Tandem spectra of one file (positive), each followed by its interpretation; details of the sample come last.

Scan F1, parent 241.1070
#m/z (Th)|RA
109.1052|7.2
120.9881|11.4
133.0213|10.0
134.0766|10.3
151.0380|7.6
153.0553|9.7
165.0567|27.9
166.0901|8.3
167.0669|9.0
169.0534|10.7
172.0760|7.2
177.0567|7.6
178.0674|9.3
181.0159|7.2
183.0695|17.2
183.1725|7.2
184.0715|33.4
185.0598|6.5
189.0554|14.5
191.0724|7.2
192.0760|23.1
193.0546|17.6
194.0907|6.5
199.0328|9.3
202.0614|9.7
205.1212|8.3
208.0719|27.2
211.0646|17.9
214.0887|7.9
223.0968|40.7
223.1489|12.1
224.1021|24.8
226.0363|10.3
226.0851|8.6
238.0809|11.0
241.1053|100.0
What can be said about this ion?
Precursor loses H2O to 223.0968. Small ions: 153.0553 C8H9O3+. Formula: undetermined. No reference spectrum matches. Observed at 3.8 min.

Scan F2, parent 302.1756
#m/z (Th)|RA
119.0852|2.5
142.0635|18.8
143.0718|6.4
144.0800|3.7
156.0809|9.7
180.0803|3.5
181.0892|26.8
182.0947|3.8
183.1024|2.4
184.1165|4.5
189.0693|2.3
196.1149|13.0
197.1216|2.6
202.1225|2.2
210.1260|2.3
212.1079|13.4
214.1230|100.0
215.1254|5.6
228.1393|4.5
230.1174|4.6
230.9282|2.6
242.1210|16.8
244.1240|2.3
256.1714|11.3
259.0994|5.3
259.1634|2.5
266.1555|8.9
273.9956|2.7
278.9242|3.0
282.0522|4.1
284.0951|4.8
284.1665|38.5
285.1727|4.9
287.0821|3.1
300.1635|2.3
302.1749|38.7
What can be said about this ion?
C18H24NO3+; most likely C18H23NO3 as [M+H]+. No structure assigned. A better scan would help confirm this. Confidence 0.74. Observed at 4.5 min.
Assigned peaks: m/z 302.1749 precursor; m/z 230.1174 C14H16NO2+ loss of C4H8O; m/z 228.1393 C15H18NO+ loss of C3H6O2; m/z 214.1230 C14H16NO+ loss of C4H8O2; m/z 212.1079 C14H14NO+ loss of C4H10O2; m/z 181.0892 C13H11N+•; m/z 156.0809 C11H10N+

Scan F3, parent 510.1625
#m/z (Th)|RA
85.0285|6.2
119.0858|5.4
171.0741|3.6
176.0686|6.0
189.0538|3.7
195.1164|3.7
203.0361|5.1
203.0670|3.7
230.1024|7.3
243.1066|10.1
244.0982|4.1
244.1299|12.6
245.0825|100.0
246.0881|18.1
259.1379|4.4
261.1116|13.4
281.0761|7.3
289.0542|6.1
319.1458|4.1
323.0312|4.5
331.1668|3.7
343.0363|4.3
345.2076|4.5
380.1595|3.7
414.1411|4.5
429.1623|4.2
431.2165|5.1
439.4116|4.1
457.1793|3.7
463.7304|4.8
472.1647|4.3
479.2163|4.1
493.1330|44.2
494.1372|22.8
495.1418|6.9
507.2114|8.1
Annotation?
Ion formula probably C23H28NO12+. A better scan would help confirm this. Observed at 3.7 min.

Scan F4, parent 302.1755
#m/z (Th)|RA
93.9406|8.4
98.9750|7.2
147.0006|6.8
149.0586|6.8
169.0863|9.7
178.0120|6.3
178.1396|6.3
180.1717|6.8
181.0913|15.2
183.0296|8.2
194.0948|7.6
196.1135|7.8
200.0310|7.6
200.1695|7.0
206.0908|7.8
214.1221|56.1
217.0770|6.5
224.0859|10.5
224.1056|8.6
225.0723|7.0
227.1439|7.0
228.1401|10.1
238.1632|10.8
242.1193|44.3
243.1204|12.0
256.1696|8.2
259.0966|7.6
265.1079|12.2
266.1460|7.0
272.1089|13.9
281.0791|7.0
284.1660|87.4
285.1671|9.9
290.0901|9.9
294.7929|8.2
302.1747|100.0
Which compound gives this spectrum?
The ion is C18H24NO3+. Observed at 3.7 min.

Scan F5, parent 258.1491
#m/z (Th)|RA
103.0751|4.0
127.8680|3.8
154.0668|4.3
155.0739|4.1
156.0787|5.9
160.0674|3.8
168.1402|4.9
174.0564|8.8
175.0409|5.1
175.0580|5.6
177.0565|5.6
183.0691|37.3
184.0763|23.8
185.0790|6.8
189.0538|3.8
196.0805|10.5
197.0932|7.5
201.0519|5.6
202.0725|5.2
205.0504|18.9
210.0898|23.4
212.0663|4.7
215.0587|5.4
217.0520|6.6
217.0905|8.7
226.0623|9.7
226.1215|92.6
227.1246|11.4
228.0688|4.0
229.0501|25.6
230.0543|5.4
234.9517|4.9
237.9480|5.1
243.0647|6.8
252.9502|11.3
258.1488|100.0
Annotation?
Ion formula probably C16H20NO2+. A better scan would help confirm this. Observed at 3.8 min.

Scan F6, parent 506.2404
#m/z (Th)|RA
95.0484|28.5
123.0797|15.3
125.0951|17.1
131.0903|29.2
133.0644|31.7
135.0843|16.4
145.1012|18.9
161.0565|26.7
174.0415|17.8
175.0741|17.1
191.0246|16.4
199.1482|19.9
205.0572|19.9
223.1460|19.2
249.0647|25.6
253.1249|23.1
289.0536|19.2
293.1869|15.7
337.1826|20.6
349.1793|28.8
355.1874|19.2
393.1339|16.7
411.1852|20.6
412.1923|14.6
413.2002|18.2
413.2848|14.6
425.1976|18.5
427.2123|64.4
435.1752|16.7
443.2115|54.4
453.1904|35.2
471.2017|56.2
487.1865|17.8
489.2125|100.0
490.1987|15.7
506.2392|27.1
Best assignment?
Ion formula probably C26H36NO9+. A better scan would help confirm this. Observed at 4.3 min.

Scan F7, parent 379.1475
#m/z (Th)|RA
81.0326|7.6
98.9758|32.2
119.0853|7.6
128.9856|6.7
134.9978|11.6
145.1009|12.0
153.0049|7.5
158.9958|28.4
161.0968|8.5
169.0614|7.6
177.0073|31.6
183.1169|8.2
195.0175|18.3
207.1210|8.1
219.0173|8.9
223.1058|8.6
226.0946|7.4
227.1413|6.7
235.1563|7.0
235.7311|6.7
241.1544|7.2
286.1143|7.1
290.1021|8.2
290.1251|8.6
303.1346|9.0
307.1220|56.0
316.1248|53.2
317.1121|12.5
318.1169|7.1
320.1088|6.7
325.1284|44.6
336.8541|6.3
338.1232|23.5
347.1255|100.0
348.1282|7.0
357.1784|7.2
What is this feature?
Small ions: 169.0614 C7H9N2O3+, 145.1009 C11H13+, 119.0853 C9H11+. Formula: undetermined. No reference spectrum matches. Observed at 4.3 min.

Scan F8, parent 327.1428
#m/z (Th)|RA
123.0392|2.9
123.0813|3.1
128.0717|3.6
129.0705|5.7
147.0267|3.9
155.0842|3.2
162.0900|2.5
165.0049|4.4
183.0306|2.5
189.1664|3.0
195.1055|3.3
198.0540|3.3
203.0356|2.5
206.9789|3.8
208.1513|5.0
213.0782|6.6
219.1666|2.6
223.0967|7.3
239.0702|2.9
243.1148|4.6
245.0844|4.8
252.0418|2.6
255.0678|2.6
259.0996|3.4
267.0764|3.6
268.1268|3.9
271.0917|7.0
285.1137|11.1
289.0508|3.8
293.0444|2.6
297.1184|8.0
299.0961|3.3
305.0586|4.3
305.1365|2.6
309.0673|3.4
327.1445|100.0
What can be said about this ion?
Small ions: 129.0705 C10H9+. Formula: undetermined. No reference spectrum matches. Observed at 4.0 min.

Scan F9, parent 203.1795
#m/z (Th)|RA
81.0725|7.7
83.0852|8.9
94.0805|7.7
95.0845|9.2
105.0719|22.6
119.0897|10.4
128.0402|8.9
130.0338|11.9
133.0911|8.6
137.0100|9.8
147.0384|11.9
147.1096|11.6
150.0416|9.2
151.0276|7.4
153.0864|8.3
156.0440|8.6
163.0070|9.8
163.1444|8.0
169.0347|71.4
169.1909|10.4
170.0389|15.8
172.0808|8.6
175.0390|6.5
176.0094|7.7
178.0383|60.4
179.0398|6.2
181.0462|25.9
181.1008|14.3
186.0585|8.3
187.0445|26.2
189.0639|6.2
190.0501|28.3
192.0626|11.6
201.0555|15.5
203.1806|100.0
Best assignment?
The ion is C15H23+. A better scan would help confirm this. Some main peaks are unassigned, so the spectrum may be mixed. Observed at 4.6 min.

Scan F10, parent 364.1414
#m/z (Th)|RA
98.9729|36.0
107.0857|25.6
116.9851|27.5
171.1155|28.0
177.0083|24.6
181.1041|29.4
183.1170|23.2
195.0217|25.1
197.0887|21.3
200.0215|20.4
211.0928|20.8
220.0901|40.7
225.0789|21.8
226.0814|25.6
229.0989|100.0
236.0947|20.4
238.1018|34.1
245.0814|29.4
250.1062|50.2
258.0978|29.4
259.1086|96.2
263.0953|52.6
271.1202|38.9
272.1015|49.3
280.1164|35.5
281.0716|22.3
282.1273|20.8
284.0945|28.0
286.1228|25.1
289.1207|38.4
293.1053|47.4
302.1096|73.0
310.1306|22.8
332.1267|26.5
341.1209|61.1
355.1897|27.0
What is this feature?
Small ions: 107.0857 C8H11+. Formula: undetermined. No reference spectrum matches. Observed at 3.8 min.

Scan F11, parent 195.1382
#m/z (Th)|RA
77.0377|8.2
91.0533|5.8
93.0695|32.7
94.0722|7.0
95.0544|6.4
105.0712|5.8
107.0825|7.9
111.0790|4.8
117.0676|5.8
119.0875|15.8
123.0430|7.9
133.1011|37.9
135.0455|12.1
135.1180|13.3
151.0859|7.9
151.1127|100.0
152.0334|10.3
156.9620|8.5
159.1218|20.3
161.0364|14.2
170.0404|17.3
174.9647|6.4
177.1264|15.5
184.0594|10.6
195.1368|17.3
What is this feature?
C12H19O2+; most likely C12H18O2 as [M+H]+. No structure assigned. Confidence 0.73. Observed at 4.3 min.
Candidates, with the chance of each: C=C(C)C1CC=C(C)C(OC(C)=O)C1 as [M+H]+ (0.38); 6-methyl-6-prop-2-enyl-1,4-dioxaspiro[4.5]dec-7-ene, C=CCC1(C)C=CCCC12OCCO2 as [M+H]+ (0.11); CC1(C)C2CCC3(OCCO3)C1C(O)C2 as [M+H-H2O]+ (0.08); 8-but-3-enyl-1,4-dioxaspiro[4.5]dec-7-ene, C=CCCC1=CCC2(CC1)OCCO2 as [M+H]+ (0.03); not listed (0.40)
Assigned peaks: m/z 195.1368 precursor; m/z 151.1127 C10H15O+ loss of C2H4O; m/z 133.1011 C10H13+ loss of C2H6O2; m/z 93.0695 C7H9+

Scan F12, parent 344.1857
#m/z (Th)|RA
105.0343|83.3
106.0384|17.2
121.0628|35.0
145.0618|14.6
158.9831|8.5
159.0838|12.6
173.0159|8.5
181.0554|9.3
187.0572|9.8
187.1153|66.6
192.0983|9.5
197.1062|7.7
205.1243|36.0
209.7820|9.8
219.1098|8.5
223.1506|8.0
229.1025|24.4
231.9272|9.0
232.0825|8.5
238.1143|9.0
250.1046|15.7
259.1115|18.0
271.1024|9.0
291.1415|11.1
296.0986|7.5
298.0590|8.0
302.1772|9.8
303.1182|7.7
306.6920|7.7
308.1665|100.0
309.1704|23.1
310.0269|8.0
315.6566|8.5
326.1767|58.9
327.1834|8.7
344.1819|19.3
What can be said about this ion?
The ion is C20H26NO4+. A better scan would help confirm this. Observed at 3.7 min.

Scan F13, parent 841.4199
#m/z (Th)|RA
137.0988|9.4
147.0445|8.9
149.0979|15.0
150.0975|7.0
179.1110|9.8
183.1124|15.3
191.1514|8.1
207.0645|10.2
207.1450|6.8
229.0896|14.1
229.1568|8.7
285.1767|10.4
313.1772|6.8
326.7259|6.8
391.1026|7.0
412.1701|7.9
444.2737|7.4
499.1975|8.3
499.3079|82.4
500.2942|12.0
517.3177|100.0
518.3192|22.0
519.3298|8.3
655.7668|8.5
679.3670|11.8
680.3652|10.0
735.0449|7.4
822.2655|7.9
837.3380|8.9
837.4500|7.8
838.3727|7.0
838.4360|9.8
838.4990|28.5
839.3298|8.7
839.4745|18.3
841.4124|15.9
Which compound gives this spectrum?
Ion formula probably C40H66NaO17+. Confidence 0.58. Observed at 4.1 min.
Assigned peaks: m/z 841.4124 precursor; m/z 679.3670 C34H56NaO12+; m/z 519.3298 C28H48NaO7+; m/z 517.3177 C30H45O7+; m/z 499.3079 C30H43O6+; m/z 391.1026 C19H19O9+; m/z 313.1772 C18H26NaO3+; m/z 229.1568 C14H22NaO+; m/z 207.0645 C11H11O4+; m/z 147.0445 C9H7O2+

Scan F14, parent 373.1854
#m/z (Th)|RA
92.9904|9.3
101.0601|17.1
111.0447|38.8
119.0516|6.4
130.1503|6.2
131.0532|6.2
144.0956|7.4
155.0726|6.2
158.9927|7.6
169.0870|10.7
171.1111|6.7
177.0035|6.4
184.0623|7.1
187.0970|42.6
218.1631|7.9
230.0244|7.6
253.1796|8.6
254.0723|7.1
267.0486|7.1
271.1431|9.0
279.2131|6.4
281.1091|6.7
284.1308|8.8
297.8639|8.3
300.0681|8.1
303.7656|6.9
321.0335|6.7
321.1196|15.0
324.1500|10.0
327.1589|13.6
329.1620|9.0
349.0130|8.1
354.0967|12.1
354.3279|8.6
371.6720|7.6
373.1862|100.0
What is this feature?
Possibly a dimer of the ion at 187.0970. Small ions: 111.0447 C6H7O2+, 101.0601 C5H9O2+. Formula: undetermined. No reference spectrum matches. Observed at 3.9 min.

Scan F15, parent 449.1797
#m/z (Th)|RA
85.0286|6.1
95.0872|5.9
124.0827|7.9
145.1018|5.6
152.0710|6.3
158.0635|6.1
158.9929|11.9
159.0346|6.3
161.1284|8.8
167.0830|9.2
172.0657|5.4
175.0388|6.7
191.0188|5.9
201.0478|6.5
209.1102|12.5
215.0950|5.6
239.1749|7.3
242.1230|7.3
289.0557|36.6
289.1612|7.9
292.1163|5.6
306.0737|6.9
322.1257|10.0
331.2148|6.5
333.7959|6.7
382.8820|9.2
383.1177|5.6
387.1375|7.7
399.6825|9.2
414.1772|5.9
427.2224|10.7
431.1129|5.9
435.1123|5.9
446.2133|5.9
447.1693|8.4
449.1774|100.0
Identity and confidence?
Small ions: 161.1284 C7H17N2O2+, 152.0710 C8H10NO2+, 145.1018 C11H13+, 85.0286 C4H5O2+. Formula: undetermined. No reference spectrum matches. Observed at 4.1 min.

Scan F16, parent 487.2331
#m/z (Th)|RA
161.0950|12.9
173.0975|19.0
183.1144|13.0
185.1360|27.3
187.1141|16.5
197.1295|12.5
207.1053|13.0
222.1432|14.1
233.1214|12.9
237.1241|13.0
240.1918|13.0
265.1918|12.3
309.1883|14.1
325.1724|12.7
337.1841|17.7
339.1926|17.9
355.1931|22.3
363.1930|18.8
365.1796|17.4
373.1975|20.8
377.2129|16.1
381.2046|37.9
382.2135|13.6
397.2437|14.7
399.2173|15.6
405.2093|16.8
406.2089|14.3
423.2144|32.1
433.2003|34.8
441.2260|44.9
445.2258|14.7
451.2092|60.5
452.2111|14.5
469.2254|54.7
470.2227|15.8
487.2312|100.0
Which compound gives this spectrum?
Ion formula probably C27H35O8+. A better scan would help confirm this. Observed at 3.8 min.

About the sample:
Sample origin: Citrus sinensis
Instrument: maXis 4G
Preparation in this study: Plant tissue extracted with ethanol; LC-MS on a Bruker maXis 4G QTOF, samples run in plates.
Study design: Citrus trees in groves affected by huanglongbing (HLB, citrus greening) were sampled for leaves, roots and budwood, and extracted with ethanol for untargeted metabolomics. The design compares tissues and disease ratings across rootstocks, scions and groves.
Run details: hlb disease rating: 5; strain: Valencia; material: Leaf; genotype: rootstock: Swingle
Study: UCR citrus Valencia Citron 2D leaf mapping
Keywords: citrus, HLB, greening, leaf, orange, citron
